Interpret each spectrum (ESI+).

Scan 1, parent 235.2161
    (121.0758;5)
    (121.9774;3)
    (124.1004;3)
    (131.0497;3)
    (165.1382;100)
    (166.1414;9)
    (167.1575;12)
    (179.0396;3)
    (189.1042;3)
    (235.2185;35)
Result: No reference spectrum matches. Candidate ion formulas, none certain: C15H27N2+ 0.31. Eluted at 4.6 min.

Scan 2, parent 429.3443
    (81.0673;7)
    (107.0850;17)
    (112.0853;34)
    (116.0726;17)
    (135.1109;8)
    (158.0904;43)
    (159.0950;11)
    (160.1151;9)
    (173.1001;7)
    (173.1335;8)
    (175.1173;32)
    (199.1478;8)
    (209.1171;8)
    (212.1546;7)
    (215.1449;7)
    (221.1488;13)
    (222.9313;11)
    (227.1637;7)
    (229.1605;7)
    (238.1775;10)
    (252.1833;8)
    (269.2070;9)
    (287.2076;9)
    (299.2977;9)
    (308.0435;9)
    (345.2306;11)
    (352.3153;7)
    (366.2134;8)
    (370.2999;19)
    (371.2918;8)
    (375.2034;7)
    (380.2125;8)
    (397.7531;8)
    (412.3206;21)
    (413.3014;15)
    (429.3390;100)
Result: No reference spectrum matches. No formula scored well. Neutral losses: NH3 to 412.3206. Fragments with one fitting formula: 135.1109 C5H15N2O2+. Eluted at 4.9 min.

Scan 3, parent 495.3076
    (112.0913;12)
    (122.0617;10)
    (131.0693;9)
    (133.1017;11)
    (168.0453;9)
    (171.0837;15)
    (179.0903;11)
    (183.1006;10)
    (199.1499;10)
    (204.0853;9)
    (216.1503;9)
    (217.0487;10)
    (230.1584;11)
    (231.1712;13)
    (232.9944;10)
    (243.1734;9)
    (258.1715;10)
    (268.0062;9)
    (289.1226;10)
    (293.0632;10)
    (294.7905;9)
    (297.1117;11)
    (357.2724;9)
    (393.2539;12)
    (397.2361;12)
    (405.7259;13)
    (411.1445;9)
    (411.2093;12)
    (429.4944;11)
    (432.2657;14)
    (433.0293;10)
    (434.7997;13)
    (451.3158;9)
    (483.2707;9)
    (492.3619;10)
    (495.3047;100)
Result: The ion is C29H44NaO5+. Another ion of the same compound would help confirm this. Eluted at 5.2 min.

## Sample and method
Organism or sample type: Mus musculus
Mass spectrometer: impact
Material: caecum tissue
Health: healthy
Method: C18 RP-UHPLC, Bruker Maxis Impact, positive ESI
Extract: methanol-water (1:1)
Data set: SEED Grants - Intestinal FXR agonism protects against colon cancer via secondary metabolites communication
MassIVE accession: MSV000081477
